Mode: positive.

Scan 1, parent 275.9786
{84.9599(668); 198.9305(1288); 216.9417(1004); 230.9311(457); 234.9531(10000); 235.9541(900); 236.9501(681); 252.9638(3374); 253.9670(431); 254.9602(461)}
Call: Likely inorganic or metal-containing ion. It comes off at 222 s.

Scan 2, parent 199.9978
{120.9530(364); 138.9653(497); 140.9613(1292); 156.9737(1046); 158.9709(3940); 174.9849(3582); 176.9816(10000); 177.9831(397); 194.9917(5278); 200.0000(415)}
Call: Likely inorganic or metal-containing ion. It comes off at 225 s.

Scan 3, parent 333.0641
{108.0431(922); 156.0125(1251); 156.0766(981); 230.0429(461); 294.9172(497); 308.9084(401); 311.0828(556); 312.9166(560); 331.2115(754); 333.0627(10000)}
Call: Ion C12H14N4NaO4S+, likely [M+Na]+ of C12H14N4O4S; structure open. It comes off at 230 s.

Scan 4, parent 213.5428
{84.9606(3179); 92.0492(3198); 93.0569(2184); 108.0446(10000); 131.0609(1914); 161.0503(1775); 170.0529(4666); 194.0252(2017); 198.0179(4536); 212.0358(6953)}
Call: No annotation. It comes off at 231 s.

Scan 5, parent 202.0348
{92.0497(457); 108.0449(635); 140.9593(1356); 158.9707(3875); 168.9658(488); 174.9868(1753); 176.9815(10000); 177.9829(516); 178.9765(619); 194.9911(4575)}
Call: Likely inorganic or metal-containing ion. It comes off at 231 s.

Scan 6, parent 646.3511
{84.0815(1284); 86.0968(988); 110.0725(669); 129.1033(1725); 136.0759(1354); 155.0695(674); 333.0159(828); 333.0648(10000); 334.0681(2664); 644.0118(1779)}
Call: Fragments with one fitting formula: 129.1033 C6H13N2O+, 86.0968 C5H12N+, 84.0815 C5H10N+. It comes off at 234 s.

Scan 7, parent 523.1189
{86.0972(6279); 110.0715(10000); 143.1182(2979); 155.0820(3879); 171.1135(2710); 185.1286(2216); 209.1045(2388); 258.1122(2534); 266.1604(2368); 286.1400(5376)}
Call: Fragments with one fitting formula: 110.0715 C5H8N3+, 86.0972 C5H12N+. It comes off at 236 s.

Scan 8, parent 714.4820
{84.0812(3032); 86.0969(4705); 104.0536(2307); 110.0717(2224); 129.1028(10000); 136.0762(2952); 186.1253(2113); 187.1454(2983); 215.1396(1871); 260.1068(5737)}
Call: Fragments with one fitting formula: 129.1028 C6H13N2O+, 110.0717 C5H8N3+, 86.0969 C5H12N+, 84.0812 C5H10N+. It comes off at 237 s.

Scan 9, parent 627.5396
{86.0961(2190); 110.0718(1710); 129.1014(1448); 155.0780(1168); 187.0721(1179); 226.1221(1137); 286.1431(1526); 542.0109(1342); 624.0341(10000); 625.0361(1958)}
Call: Fragments with one fitting formula: 110.0718 C5H8N3+, 86.0961 C5H12N+. It comes off at 237 s.

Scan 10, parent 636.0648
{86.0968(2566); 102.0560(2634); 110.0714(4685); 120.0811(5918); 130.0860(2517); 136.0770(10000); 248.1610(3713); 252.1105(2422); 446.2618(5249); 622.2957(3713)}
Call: Fragments with one fitting formula: 136.0770 C8H10NO+, 120.0811 C8H10N+, 110.0714 C5H8N3+, 102.0560 C4H8NO2+, 86.0968 C5H12N+. It comes off at 240 s.

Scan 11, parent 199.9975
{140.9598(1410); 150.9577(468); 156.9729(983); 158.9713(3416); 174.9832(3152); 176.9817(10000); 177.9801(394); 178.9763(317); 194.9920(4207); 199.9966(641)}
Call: Likely inorganic or metal-containing ion. It comes off at 256 s.

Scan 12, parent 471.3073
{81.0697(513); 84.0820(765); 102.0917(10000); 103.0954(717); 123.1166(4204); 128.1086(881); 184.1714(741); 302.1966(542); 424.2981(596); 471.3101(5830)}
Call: Ion C24H43N2O7+, likely [M+H]+ of C24H42N2O7; structure open. It comes off at 279 s.
Peak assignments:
81.0697: C6H9+
84.0820: C5H10N+
102.0917: C5H12NO+
123.1166: C9H15+
128.1086: C7H14NO+
184.1714: C11H22NO+
302.1966: C15H28NO5+
471.3101: precursor

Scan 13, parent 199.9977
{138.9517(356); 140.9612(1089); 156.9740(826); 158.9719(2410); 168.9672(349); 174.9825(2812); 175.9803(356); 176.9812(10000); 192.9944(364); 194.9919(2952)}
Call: Likely inorganic or metal-containing ion. It comes off at 288 s.

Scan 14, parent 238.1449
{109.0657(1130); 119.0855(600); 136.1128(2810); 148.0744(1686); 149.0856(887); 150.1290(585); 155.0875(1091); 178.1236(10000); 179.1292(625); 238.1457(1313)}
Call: Ion C13H20NO3+, likely [M+H]+ of C13H19NO3; structure open. It comes off at 296 s.
Peak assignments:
109.0657: C7H9O+
119.0855: C9H11+
136.1128: C9H14N+
150.1290: C10H16N+
178.1236: C11H16NO+
238.1457: precursor

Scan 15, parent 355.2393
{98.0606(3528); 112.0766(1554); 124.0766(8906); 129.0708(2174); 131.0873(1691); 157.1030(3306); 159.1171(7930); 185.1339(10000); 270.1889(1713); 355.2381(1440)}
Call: Tentative composition C22H31N2O2+. It comes off at 307 s.
Peak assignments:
98.0606: C5H8NO+
112.0766: C6H10NO+
124.0766: C7H10NO+
129.0708: C10H9+
159.1171: C12H15+
185.1339: C14H17+
355.2381: precursor

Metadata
Species: Mus musculus
Acquired on: impact
Study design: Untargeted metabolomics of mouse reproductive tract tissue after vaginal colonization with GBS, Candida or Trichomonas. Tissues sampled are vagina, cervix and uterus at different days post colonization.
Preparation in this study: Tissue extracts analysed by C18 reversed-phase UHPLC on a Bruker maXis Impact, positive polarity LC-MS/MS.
Treatment: Trichomonas colonization
Material: cervix
Method: C18 RP-UHPLC positive maXis Impact
